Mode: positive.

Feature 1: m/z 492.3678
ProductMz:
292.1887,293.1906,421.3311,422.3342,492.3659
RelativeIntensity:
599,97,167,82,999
C27H51NNaO5+; most likely C27H51NO5 as [M+Na]+. No structure assigned. Class: Carboxylic acids and derivatives. Estimated probability 0.79. Retention time: 8.6 min.
Peak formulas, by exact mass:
  292.1887 C15H27NNaO3+
  421.3311 C24H46NaO4+ loss of C3H5NO
  492.3659 precursor

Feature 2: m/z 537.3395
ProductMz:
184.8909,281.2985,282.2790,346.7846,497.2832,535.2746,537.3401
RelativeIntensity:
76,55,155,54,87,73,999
Best ion formula, uncertain: C28H50NaO8+. This ion alone may not settle the call. Retention time: 8.6 min.

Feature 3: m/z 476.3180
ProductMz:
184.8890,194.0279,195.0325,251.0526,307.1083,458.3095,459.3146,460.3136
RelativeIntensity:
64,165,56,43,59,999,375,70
Best ion formula, uncertain: C28H46NO3S+. Estimated probability 0.53. Retention time: 8.7 min.
Peak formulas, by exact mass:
  194.0279 C9H8NO2S+
  458.3095 C28H44NO2S+ loss of H2O

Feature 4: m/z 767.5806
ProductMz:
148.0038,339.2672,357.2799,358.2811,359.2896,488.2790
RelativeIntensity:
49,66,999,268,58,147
[M+H]+ of C48H78O7; a weak lead is CC(CCC(=O)OC1CCC2(C)C(CCC3C2CC(O)C2(C)C(C(C)CCC(=O)O)CCC32)C1)C1CCC2C3CCC4CC(O)CCC4(C)C3CC(O)C12C or something close to it. Class: Steroids and steroid derivatives. Estimated probability 0.52. Retention time: 8.8 min.
Candidates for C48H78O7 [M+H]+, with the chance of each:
  CC(CCC(=O)OC1CCC2(C)C(C1)CC(O)C1C2CCC2(C)C(C(C)CCC(=O)O)CCC12)C1CCC2C3C(O)CC4CC(O)CCC4(C)C3CCC12C (0.12)
  CC(CCC(=O)OC1CCC2(C)C(CCC3C2CC(O)C2(C)C(C(C)CCC(=O)O)CCC32)C1)C1CCC2C3CCC4CC(O)CCC4(C)C3CC(O)C12C (0.08)
  CC(CCC(=O)O)C1CCC2C3C(O)CC4CC(OC(=O)CCC(C)C5CCC6C7CCC8CC(O)CCC8(C)C7CC(O)C56C)CCC4(C)C3CCC12C (0.03)
  CC(CCC(=O)OC1CCC2(C)C(C1)CC(O)C1C2CCC2(C)C(C(C)CCC(=O)O)CCC12)C1CCC2C3CC(O)C4CC(O)CCC4(C)C3CCC12C (0.03)
  CC(CCC(=O)OC1CC2CC(O)CCC2(C)C2CCC3(C)C(C(C)CCC(=O)O)CCC3C12)C1CCC2C3C(O)CC4CC(O)CCC4(C)C3CCC12C (0.03)
  not listed (0.71)
Peak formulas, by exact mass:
  357.2799 C24H37O2+
  488.2790 C28H40O7+•

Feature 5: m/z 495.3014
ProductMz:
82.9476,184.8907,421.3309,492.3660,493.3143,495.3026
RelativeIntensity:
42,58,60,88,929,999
Best ion formula, uncertain: C33H39N2O2+. Retention time: 9.0 min.

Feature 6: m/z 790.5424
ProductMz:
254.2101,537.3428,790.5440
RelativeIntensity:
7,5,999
Best ion formula, uncertain: C45H77NO8P+. A better scan would help confirm this. Retention time: 9.1 min.

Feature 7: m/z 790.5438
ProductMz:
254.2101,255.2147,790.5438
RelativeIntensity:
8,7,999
Best ion formula, uncertain: C45H77NO8P+. A better scan would help confirm this. Retention time: 9.1 min.

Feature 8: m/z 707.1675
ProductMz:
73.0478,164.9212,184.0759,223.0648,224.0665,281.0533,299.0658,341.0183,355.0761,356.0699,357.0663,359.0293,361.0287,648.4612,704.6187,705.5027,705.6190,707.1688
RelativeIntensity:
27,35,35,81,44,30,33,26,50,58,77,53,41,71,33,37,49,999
Likely siloxane background ion. A better scan would help confirm this. Estimated probability 0.93. Retention time: 9.3 min.

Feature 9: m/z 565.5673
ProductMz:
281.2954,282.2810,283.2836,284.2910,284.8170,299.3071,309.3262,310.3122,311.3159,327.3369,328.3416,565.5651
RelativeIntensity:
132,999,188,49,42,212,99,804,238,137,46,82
[M+H]+ of C36H72N2O2; probably N-[2-(hexadecanoylamino)ethyl]octadecanamide, CCCCCCCCCCCCCCCCCC(=O)NCCNC(=O)CCCCCCCCCCCCCCC or a near isomer. Estimated probability 0.73. Retention time: 9.3 min.
Candidates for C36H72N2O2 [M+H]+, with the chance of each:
  N-[2-(hexadecanoylamino)ethyl]octadecanamide, CCCCCCCCCCCCCCCCCC(=O)NCCNC(=O)CCCCCCCCCCCCCCC (0.73)
  not listed (0.27)
Peak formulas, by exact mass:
  281.2954 C18H37N2+
  282.2810 C18H36NO+
  299.3071 C18H39N2O+
  310.3122 C20H40NO+
  565.5651 precursor

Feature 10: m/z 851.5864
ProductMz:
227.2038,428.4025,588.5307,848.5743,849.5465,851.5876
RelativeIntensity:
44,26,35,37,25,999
[M+Na]+ of C46H84O12; a weak lead is CCCCCCCCCCCC(=O)OCCOCCOCCOCCOCCOCCOCCOCCOCCOCCOc1ccc(CCCCCCCC)cc1 or something close to it. This ion alone may not settle the call. Estimated probability 0.64. Retention time: 9.4 min.
Peak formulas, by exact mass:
  227.2038 C14H27O2+
  851.5876 precursor

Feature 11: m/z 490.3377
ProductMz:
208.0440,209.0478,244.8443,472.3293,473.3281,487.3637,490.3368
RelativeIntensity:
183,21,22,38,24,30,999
Mass differences fit H2O to 472.3293. Formula candidates: C29H48NO3S+, score 0.13. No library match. Retention time: 9.5 min.

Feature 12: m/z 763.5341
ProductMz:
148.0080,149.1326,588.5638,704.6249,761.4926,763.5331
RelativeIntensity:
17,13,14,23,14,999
Composition C42H76NaO10+; not identified further. This ion alone may not settle the call. Retention time: 9.5 min.

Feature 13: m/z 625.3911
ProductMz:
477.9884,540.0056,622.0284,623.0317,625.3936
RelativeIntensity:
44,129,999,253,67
Best ion formula, uncertain: C32H58NaO10+. This ion alone may not settle the call. Some main peaks are unassigned, so the spectrum may be mixed. Retention time: 9.5 min.

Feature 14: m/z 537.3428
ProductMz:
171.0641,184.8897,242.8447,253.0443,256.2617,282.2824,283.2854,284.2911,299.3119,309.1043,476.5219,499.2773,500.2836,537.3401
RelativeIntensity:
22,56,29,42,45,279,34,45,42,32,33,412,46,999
Best ion formula, uncertain: C28H50NaO8+. This ion alone may not settle the call. Retention time: 9.5 min.

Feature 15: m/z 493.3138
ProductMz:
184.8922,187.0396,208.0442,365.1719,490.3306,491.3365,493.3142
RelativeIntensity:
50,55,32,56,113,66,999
Best ion formula, uncertain: C26H46NaO7+. This ion alone may not settle the call. Retention time: 9.6 min.

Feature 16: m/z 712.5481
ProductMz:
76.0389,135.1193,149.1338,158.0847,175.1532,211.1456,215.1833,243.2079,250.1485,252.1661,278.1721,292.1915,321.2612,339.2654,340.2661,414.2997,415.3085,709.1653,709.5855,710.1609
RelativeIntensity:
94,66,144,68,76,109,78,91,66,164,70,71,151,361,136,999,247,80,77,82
C44H74NO6+; most likely C44H73NO6 as [M+H]+. No structure assigned. Class: Steroids and steroid derivatives. A better scan would help confirm this. Estimated probability 0.87. Retention time: 9.8 min.
Candidates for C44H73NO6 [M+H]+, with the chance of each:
  CCCCCC=CCC=CCCCCCCCC(=O)OC1CCC2(C)C(CCC3C2CC(O)C2(C)C(C(C)CCC(=O)NCC(=O)O)CCC32)C1 (0.39)
  not listed (0.61)
Peak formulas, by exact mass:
  76.0389 C2H6NO2+
  149.1338 C11H17+
  292.1915 C17H26NO3+
  321.2612 C24H33+
  415.3085 C23H43O6+

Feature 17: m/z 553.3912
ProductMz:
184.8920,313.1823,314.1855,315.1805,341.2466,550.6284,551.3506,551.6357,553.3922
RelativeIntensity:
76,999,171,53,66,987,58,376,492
Best ion formula, uncertain: C30H58NaO5S+. A better scan would help confirm this. Some main peaks are unassigned, so the spectrum may be mixed. Retention time: 9.8 min.

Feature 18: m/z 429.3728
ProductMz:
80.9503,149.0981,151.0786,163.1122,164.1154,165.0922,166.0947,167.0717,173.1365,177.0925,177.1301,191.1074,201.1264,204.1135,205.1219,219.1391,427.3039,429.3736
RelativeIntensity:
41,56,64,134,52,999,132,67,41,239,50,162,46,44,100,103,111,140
Composition C29H49O2+; not identified further. Class: Prenol lipids. A better scan would help confirm this. Estimated probability 0.94. Retention time: 9.9 min.
Candidates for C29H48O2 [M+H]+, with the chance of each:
  C=C(C)CCCC(C)CCCC(C)CCCC1(C)CCc2c(C)c(O)c(C)c(C)c2O1 (0.30)
  C=C(C)C(CCC(C)CCCC(C)C)CCC1(C)CCc2c(C)c(O)c(C)c(C)c2O1 (0.03)
  not listed (0.67)
Peak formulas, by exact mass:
  149.0981 C10H13O+
  163.1122 C11H15O+
  165.0922 C10H13O2+
  177.0925 C11H13O2+
  177.1301 C12H17O+
  191.1074 C12H15O2+
  219.1391 C14H19O2+
  429.3736 precursor

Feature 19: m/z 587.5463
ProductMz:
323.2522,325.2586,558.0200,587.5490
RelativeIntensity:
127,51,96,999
Best ion formula, uncertain: C36H72N2NaO2+. This ion alone may not settle the call. Retention time: 9.9 min.

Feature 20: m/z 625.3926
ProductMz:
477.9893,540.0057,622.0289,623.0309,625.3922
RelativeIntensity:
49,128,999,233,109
Composition C32H58NaO10+; not identified further. This ion alone may not settle the call. Some main peaks are unassigned, so the spectrum may be mixed. Retention time: 10.0 min.

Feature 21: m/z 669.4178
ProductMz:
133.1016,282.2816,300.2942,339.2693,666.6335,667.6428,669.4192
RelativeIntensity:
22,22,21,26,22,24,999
Best ion formula, uncertain: C34H62NaO11+. This ion alone may not settle the call. Retention time: 10.0 min.

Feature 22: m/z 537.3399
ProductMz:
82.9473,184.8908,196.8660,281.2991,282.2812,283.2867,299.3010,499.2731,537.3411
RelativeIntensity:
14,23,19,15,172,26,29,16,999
Best ion formula, uncertain: C28H50NaO8+. This ion alone may not settle the call. Retention time: 10.0 min.

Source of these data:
Organism or sample type: Homo sapiens
Mass spectrometer: maXis
Preparation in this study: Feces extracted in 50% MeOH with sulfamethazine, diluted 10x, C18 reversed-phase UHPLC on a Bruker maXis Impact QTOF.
Extract: 50% methanol
Clinical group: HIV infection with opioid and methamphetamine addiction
Method: C18 RP-UHPLC, Bruker maXis Impact
Material: feces
Treatment: with buffer
Data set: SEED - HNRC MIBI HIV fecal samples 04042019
